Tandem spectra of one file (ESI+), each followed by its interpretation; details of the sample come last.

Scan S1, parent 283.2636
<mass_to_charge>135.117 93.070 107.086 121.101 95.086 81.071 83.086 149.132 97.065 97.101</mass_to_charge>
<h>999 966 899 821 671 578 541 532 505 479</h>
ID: C18H35O2+; most likely C18H34O2 as [M+H]+. No structure assigned. Elutes at 421 s.
Peak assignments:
  m/z 149.132 C11H17+
  m/z 135.117 C10H15+
  m/z 121.101 C9H13+
  m/z 107.086 C8H11+
  m/z 97.101 C7H13+
  m/z 97.065 C6H9O+
  m/z 95.086 C7H11+
  m/z 93.070 C7H9+
  m/z 83.086 C6H11+
  m/z 81.071 C6H9+

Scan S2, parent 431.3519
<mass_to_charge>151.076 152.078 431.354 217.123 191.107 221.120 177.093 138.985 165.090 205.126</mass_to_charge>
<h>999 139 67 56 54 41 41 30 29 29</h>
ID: C28H47O3+; most likely C28H46O3 as [M+H]+. No structure assigned. Elutes at 441 s.
Possible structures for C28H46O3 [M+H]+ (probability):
  8% Cc1c(O)cc2c(c1C)OC(C)(C(=O)CCC(C)CCCC(C)CCCC(C)C)CC2 (in silico)
  4% Cc1c(O)cc2c(c1C)OC(C)(CCCC(C)CCCC(C)CCCC(C)C)CC2=O
  88% not listed
Peak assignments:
  m/z 431.354 precursor
  m/z 217.123 C14H17O2+
  m/z 191.107 C12H15O2+
  m/z 151.076 C9H11O2+

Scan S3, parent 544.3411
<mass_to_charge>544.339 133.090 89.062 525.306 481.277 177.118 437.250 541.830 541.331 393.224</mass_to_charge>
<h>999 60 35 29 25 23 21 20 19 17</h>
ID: Best ion formula, uncertain: C30H51KNO5+. Another ion of the same compound would help confirm this. Elutes at 371 s.

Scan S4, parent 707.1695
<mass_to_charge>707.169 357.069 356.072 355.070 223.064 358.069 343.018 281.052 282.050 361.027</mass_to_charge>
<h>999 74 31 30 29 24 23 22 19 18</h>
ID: No formula scored well. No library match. Elutes at 557 s.

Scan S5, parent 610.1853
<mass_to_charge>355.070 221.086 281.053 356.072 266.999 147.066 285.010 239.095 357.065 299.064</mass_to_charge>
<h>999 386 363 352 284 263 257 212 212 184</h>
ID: By mass alone: 147.066 C6H11O4+. No formula scored well. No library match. Elutes at 644 s.

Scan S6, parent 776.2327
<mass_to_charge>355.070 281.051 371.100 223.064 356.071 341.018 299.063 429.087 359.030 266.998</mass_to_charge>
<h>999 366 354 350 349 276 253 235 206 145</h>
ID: No formula scored well. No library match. Elutes at 584 s.

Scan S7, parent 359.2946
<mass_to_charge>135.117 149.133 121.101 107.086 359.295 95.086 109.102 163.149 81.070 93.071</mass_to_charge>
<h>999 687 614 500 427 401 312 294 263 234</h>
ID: Tentatively Lithocholic acid, CC(CCC(=O)O)C1CCC2C3CCC4CC(O)CCC4(C)C3CCC12C (C24H40O3, [M+H-H2O]+). Elutes at 410 s.
Possible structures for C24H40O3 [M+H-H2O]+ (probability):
  59% Lithocholic acid, CC(CCC(=O)O)C1CCC2C3CCC4CC(O)CCC4(C)C3CCC12C
  4% CC(CCC(=O)O)C1CCC2C3CCC4CCCC(O)C4(C)C3CCC12C
  3% 7alpha-Hydroxy-5beta-cholan-24-oic Acid, CC(CCC(=O)O)C1CCC2C3C(O)CC4CCCCC4(C)C3CCC12C
  34% not listed
Peak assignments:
  m/z 359.295 precursor
  m/z 163.149 C12H19+
  m/z 149.133 C11H17+
  m/z 135.117 C10H15+
  m/z 121.101 C9H13+
  m/z 109.102 C8H13+
  m/z 107.086 C8H11+
  m/z 95.086 C7H11+
  m/z 81.070 C6H9+

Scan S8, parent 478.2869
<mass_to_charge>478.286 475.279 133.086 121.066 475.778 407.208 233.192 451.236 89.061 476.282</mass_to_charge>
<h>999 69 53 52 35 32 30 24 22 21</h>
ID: By mass alone: 133.086 C6H13O3+. Often a marker: 133.086 (polyethylene glycol unit); isomers are possible. No formula scored well. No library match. Elutes at 393 s.

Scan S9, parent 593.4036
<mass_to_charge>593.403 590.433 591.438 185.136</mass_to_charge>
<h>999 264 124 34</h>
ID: Best ion formula, uncertain: C32H58NaO8+. A better scan would help confirm this. Elutes at 466 s.

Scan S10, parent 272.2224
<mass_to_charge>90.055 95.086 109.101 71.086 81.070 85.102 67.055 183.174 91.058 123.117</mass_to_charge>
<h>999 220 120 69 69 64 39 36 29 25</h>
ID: [M+H]+ of C15H29NO3; probably 2-(dodecanoylamino)propanoic acid, CCCCCCCCCCCC(=O)NC(C)C(=O)O or a near isomer. Elutes at 373 s.
Possible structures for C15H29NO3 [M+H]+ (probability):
  41% 2-(dodecanoylamino)propanoic acid, CCCCCCCCCCCC(=O)NC(C)C(=O)O
  17% N-Dodecanoyl-N-methylglycine, CCCCCCCCCCCC(=O)N(C)CC(=O)O
  42% not listed
Peak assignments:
  m/z 109.101 C8H13+
  m/z 95.086 C7H11+
  m/z 90.055 C3H8NO2+
  m/z 85.102 C6H13+
  m/z 81.070 C6H9+
  m/z 71.086 C5H11+

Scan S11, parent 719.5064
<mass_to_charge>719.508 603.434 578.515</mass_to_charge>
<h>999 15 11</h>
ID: Best ion formula, uncertain: C40H72NaO9+. Another ion of the same compound would help confirm this. Elutes at 571 s.

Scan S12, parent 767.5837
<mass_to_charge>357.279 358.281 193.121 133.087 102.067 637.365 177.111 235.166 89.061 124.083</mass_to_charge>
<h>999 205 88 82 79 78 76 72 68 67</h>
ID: [M+H]+ of C48H78O7; a weak lead is CC(CCC(=O)OC1CCC2(C)C(CCC3C2CC(O)C2(C)C(C(C)CCC(=O)O)CCC32)C1)C1CCC2C3CCC4CC(O)CCC4(C)C3CC(O)C12C or something close to it. A better scan would help confirm this. Elutes at 529 s.
Possible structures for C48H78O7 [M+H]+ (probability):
  11% CC(CCC(=O)OC1CCC2(C)C(C1)CC(O)C1C2CCC2(C)C(C(C)CCC(=O)O)CCC12)C1CCC2C3C(O)CC4CC(O)CCC4(C)C3CCC12C
  8% CC(CCC(=O)OC1CCC2(C)C(CCC3C2CC(O)C2(C)C(C(C)CCC(=O)O)CCC32)C1)C1CCC2C3CCC4CC(O)CCC4(C)C3CC(O)C12C
  3% CC(CCC(=O)O)C1CCC2C3C(O)CC4CC(OC(=O)CCC(C)C5CCC6C7CCC8CC(O)CCC8(C)C7CC(O)C56C)CCC4(C)C3CCC12C
  3% CC(CCC(=O)OC1CCC2(C)C(C1)CC(O)C1C2CCC2(C)C(C(C)CCC(=O)O)CCC12)C1CCC2C3CC(O)C4CC(O)CCC4(C)C3CCC12C
  3% CC(CCC(=O)OC1CC2CC(O)CCC2(C)C2CCC3(C)C(C(C)CCC(=O)O)CCC3C12)C1CCC2C3C(O)CC4CC(O)CCC4(C)C3CCC12C
  72% not listed
Peak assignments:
  m/z 357.279 C24H37O2+

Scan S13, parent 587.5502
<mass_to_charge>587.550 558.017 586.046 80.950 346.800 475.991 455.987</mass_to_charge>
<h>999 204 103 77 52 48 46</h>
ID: The ion is C36H72N2NaO2+. Another ion of the same compound would help confirm this. Elutes at 597 s.

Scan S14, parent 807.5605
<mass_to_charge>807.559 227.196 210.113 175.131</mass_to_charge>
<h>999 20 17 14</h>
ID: The ion is C44H80NaO11+. Another ion of the same compound would help confirm this. Elutes at 566 s.

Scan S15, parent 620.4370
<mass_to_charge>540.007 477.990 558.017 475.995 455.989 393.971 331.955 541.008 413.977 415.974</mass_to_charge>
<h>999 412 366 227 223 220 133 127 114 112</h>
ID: The ion is C32H62NO10+. A better scan would help confirm this. Some main peaks are unassigned, so the spectrum may be mixed. Elutes at 404 s.

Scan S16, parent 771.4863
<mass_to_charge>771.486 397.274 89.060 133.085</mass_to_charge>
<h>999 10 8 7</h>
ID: Best ion formula, uncertain: C39H72NaO13+. Another ion of the same compound would help confirm this. Elutes at 419 s.
Peak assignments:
  m/z 771.486 precursor
  m/z 397.274 C26H37O3+
  m/z 133.085 C6H13O3+
  m/z 89.060 C4H9O2+

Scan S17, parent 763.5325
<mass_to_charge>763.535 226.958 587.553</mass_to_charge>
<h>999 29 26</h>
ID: Best ion formula, uncertain: C42H76NaO10+. Another ion of the same compound would help confirm this. Elutes at 569 s.

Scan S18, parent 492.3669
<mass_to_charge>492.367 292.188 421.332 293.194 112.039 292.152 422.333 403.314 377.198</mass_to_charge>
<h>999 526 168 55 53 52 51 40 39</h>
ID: C27H51NNaO5+; most likely C27H51NO5 as [M+Na]+. No structure assigned. Elutes at 512 s.
Peak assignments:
  m/z 492.367 precursor
  m/z 421.332 C26H45O4+
  m/z 292.188 C15H27NNaO3+
  m/z 292.152 C14H23NNaO4+
  m/z 112.039 C5H6NO2+

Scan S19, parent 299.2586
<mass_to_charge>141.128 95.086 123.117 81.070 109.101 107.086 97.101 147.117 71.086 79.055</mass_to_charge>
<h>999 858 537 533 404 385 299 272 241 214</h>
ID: Tentatively 10-Oxooctadecanoic acid, CCCCCCCCC(=O)CCCCCCCCC(=O)O (C18H34O3, [M+H]+). Class: Fatty Acyls. Elutes at 433 s.
Possible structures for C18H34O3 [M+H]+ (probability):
  65% 10-Oxooctadecanoic acid, CCCCCCCCC(=O)CCCCCCCCC(=O)O
  35% not listed
Peak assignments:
  m/z 147.117 C11H15+
  m/z 141.128 C9H17O+
  m/z 123.117 C9H15+
  m/z 109.101 C8H13+
  m/z 107.086 C8H11+
  m/z 97.101 C7H13+
  m/z 95.086 C7H11+
  m/z 81.070 C6H9+
  m/z 71.086 C5H11+

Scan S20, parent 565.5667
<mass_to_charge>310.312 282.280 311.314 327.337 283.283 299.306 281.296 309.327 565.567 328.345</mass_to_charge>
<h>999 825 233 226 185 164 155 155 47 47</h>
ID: [M+H]+ of C36H72N2O2; probably N-[2-(hexadecanoylamino)ethyl]octadecanamide, CCCCCCCCCCCCCCCCCC(=O)NCCNC(=O)CCCCCCCCCCCCCCC or a near isomer. Elutes at 565 s.
Possible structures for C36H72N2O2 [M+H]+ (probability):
  73% N-[2-(hexadecanoylamino)ethyl]octadecanamide, CCCCCCCCCCCCCCCCCC(=O)NCCNC(=O)CCCCCCCCCCCCCCC
  27% not listed
Peak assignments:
  m/z 565.567 precursor
  m/z 327.337 C20H43N2O+
  m/z 310.312 C20H40NO+
  m/z 309.327 C20H41N2+
  m/z 299.306 C18H39N2O+
  m/z 282.280 C18H36NO+
  m/z 281.296 C18H37N2+

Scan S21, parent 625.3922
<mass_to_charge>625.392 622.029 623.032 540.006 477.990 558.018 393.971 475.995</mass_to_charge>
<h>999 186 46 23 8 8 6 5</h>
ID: The ion is C32H58NaO10+. Another ion of the same compound would help confirm this. Elutes at 401 s.

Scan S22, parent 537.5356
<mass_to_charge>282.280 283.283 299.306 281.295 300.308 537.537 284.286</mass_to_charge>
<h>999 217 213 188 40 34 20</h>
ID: [M+H]+ of C34H68N2O2; a weak lead is N-[2-(hexadecanoylamino)ethyl]hexadecanamide, CCCCCCCCCCCCCCCC(=O)NCCNC(=O)CCCCCCCCCCCCCCC or something close to it. Class: Fatty Acyls. Elutes at 679 s.
Possible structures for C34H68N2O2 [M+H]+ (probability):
  68% N-[2-(hexadecanoylamino)ethyl]hexadecanamide, CCCCCCCCCCCCCCCC(=O)NCCNC(=O)CCCCCCCCCCCCCCC
  32% not listed
Peak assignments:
  m/z 537.537 precursor
  m/z 299.306 C18H39N2O+
  m/z 282.280 C18H36NO+
  m/z 281.295 C18H37N2+

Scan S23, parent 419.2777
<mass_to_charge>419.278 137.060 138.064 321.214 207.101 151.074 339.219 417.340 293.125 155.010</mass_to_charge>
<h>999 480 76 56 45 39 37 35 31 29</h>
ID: Best ion formula, uncertain: C23H40NaO5+. A better scan would help confirm this. Elutes at 425 s.
Peak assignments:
  m/z 419.278 precursor
  m/z 207.101 C12H15O3+
  m/z 137.060 C8H9O2+

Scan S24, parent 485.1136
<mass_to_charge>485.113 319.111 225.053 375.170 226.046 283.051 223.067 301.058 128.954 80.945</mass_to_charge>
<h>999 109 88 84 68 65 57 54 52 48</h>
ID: Best ion formula, uncertain: C23H21F3N2NaO3S+. Another ion of the same compound would help confirm this. Elutes at 456 s.

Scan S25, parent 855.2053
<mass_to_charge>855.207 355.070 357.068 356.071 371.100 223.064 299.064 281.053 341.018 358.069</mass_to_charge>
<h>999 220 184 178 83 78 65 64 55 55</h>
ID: No formula scored well. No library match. Elutes at 610 s.

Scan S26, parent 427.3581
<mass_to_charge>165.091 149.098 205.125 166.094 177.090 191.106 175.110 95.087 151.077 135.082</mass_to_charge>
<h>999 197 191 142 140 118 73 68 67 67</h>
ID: C29H47O2+; most likely C29H46O2 as [M+H]+. No structure assigned. A better scan would help confirm this. Elutes at 485 s.
Possible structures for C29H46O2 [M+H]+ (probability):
  30% CC(C)=CCCC(C)=CCCC(C)CCCC1(C)CCc2c(C)c(O)c(C)c(C)c2O1
  5% CC(C)=CCCC(C)=CCCC(C)=CCCC(C)CCc1c(C)c(O)c(C)c(C)c1O
  65% not listed
Peak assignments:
  m/z 191.106 C12H15O2+
  m/z 165.091 C10H13O2+
  m/z 95.087 C7H11+

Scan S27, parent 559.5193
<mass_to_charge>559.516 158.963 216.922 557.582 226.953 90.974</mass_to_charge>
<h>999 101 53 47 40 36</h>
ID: The ion is C34H68N2NaO2+. Another ion of the same compound would help confirm this. Elutes at 674 s.

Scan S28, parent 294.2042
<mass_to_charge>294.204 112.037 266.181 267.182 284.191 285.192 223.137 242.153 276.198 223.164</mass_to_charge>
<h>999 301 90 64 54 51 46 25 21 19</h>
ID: [M+Na]+ of C15H29NO3; probably N-Dodecanoyl-N-methylglycine, CCCCCCCCCCCC(=O)N(C)CC(=O)O or a near isomer. Elutes at 375 s.

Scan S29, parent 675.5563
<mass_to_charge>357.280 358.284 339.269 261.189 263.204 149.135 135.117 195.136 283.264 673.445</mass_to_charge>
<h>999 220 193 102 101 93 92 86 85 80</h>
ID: C42H75O6+; most likely C42H74O6 as [M+H]+. No structure assigned. A better scan would help confirm this. Elutes at 575 s.
Possible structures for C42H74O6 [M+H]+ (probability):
  11% CCCCCCC(O)CCCCCCCCCCC(=O)OC1CCC2(C)C(C1)CC(O)C1C2CCC2(C)C(C(C)CCC(=O)O)CCC12 (in silico)
  4% CCCCCCCCCCCCCCCCCC(=O)OC1CCC2(C)C(C1)CC(O)C1C2CC(O)C2(C)C(C(C)CCC(=O)O)CCC12
  85% not listed
Peak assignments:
  m/z 357.280 C24H37O2+
  m/z 339.269 C24H35O+
  m/z 283.264 C18H35O2+
  m/z 135.117 C10H15+

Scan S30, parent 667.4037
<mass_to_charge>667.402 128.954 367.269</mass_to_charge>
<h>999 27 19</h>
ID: The ion is C34H60NaO11+. Another ion of the same compound would help confirm this. Elutes at 428 s.

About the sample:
Organism: Homo sapiens
Acquired on: maXis
Study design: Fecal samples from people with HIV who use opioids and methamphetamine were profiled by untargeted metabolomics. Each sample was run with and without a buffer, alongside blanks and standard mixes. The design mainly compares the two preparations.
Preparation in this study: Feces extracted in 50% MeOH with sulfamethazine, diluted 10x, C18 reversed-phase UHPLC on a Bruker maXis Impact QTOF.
Method: C18 RP-UHPLC, Bruker maXis Impact
Extract: 50% methanol
Treatment: with buffer
Clinical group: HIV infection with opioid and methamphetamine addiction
Material: feces
Data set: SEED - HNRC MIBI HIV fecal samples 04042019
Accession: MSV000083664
